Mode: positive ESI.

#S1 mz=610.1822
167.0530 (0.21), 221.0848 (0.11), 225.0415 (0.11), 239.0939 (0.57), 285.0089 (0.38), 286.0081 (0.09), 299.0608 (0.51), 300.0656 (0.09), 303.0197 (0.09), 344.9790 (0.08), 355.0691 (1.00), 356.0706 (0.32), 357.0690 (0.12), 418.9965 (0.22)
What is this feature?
Likely siloxane background ion. (p = 0.95). Elutes at 601 s.

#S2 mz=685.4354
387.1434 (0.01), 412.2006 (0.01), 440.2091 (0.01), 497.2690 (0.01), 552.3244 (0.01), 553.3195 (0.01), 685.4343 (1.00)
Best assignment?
Best ion formula, uncertain: C42H63NaO4P+. This ion alone may not settle the call. Elutes at 614 s.

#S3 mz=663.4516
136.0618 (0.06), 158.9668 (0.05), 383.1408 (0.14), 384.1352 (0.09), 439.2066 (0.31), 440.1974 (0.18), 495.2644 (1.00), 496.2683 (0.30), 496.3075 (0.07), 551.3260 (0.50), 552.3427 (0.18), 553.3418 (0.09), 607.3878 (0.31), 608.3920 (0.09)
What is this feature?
Mass differences fit C4H8 to 607.3878. [M+H]+ of C42H63O4P, probably Tris(2,4-di-tert-butylphenyl)phosphate, CC(C)(C)c1ccc(OP(=O)(Oc2ccc(C(C)(C)C)cc2C(C)(C)C)Oc2ccc(C(C)(C)C)cc2C(C)(C)C)c(C(C)(C)C)c1. Class: Organic phosphoric acids and derivatives. (p = 0.80). Elutes at 614 s.
Chance of each structure for C42H63O4P [M+H]+: Tris(2,4-di-tert-butylphenyl)phosphate, CC(C)(C)c1ccc(OP(=O)(Oc2ccc(C(C)(C)C)cc2C(C)(C)C)Oc2ccc(C(C)(C)C)cc2C(C)(C)C)c(C(C)(C)C)c1, p=80%; something else, p=20%

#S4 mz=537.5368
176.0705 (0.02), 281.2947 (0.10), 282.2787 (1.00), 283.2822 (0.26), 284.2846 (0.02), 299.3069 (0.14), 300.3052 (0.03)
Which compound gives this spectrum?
Main product ions: 299.3069 C18H39N2O+, 282.2787 C18H36NO+. Tentatively N-[2-(hexadecanoylamino)ethyl]hexadecanamide, CCCCCCCCCCCCCCCC(=O)NCCNC(=O)CCCCCCCCCCCCCCC or a related isomer (C34H68N2O2, [M+H]+). Class: Fatty Acyls. (p = 0.68). Elutes at 621 s.
Chance of each structure for C34H68N2O2 [M+H]+: N-[2-(hexadecanoylamino)ethyl]hexadecanamide, CCCCCCCCCCCCCCCC(=O)NCCNC(=O)CCCCCCCCCCCCCCC, p=68%; something else, p=32%

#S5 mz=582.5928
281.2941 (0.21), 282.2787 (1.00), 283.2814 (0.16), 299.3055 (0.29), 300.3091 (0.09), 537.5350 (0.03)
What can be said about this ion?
Peaks explained: 299.3055 C18H39N2O+, 282.2787 C18H36NO+. C36H76N3O2+; most likely C36H72N2O2 as [M+NH4]+. No structure assigned. (p = 0.70). Elutes at 622 s.
Chance of each structure for C36H72N2O2 [M+NH4]+: N-[2-(hexadecanoylamino)ethyl]octadecanamide, CCCCCCCCCCCCCCCCCC(=O)NCCNC(=O)CCCCCCCCCCCCCCC, p=48%; something else, p=52%

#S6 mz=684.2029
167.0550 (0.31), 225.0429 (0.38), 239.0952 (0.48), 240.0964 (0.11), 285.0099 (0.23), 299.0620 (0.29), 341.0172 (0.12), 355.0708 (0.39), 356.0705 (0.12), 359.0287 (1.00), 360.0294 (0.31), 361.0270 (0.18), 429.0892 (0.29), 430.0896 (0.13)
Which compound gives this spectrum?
Likely siloxane background ion. (p = 0.95). Elutes at 639 s.

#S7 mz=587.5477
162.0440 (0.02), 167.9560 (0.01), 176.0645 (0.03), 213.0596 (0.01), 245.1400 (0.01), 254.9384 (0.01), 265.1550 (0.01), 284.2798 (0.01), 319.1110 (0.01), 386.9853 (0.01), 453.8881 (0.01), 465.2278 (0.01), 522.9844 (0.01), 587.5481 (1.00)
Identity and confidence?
Composition C36H72N2NaO2+; not identified further. This ion alone may not settle the call. Elutes at 682 s.

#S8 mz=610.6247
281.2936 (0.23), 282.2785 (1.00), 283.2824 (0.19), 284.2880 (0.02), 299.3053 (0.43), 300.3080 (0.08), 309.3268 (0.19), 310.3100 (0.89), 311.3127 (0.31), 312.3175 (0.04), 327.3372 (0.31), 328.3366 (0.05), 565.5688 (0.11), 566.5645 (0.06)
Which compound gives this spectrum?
Mass differences fit C2H7N to 565.5688. Ranked ion formulas (unconfirmed): C38H80N3O2+ (68% of fragment height). Top candidate: [M+H]+ of C38H79N3O2. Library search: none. Elutes at 685 s.

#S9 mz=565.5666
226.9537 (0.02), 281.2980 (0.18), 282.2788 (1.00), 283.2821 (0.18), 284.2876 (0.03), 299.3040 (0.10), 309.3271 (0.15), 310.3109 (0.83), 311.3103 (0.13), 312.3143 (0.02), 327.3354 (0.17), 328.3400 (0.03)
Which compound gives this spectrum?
Likely N-[2-(hexadecanoylamino)ethyl]octadecanamide, CCCCCCCCCCCCCCCCCC(=O)NCCNC(=O)CCCCCCCCCCCCCCC or a close isomer (C36H72N2O2, [M+H]+). Class: Fatty Acyls. (p = 0.73). Elutes at 685 s.
Chance of each structure for C36H72N2O2 [M+H]+: N-[2-(hexadecanoylamino)ethyl]octadecanamide, CCCCCCCCCCCCCCCCCC(=O)NCCNC(=O)CCCCCCCCCCCCCCC, p=73%; something else, p=27%

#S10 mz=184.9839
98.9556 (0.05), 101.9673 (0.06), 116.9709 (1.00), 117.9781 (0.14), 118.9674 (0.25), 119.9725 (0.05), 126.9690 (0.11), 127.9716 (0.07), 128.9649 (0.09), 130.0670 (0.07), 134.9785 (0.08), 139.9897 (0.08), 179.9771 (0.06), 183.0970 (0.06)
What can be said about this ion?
Likely inorganic or metal-containing ion. (p = 0.80). Elutes at 713 s.

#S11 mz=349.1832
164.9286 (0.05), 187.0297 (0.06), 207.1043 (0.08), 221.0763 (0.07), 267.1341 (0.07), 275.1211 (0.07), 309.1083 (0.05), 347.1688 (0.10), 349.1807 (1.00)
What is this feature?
C18H23F2N4O+; most likely C18H22F2N4O as [M+H]+. No structure assigned. (p = 0.74). Elutes at 727 s.

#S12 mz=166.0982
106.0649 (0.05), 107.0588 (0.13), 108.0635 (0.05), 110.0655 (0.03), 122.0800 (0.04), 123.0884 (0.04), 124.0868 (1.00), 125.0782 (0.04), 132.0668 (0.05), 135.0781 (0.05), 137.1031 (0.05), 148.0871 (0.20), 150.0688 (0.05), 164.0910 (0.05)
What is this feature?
Mass differences fit H2O to 148.0871, C2H2O to 124.0868. Assigned ions: 148.0871 C8H10N3+, 124.0868 C6H10N3+, 107.0588 C6H7N2+, 106.0649 C7H8N+. Best ion formula, uncertain: C8H12N3O+. (p = 0.52). Elutes at 732 s.
Chance of each structure for C8H11N3O [M+H]+: N-(4,6-dimethylpyrimidin-2-yl)acetamide, CC(=O)Nc1nc(C)cc(C)n1, p=19%; something else, p=81%

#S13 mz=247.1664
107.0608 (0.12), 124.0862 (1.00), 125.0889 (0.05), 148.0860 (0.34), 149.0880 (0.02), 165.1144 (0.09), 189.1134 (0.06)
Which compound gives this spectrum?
Best ion formula, uncertain: C12H19N6+. (p = 0.74). Elutes at 733 s.

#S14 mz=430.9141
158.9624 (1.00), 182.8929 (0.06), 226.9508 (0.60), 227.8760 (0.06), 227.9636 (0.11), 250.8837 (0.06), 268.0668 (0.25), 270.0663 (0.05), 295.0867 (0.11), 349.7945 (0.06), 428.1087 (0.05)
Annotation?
Likely salt cluster ion: C6O6F9Na4+. (p = 0.91). Elutes at 734 s.

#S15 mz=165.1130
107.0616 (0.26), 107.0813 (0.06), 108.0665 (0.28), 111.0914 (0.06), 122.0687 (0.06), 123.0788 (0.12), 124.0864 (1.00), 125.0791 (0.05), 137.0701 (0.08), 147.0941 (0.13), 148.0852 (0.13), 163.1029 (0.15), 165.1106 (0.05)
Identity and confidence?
Mass differences fit NH3 to 148.0852. Composition C8H13N4+; not identified further. This scan alone may not settle the call. (p = 0.93). Elutes at 735 s.

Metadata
Species: Actinomycetes
Data set: T ISH SEVEN STRAIN MODELLING
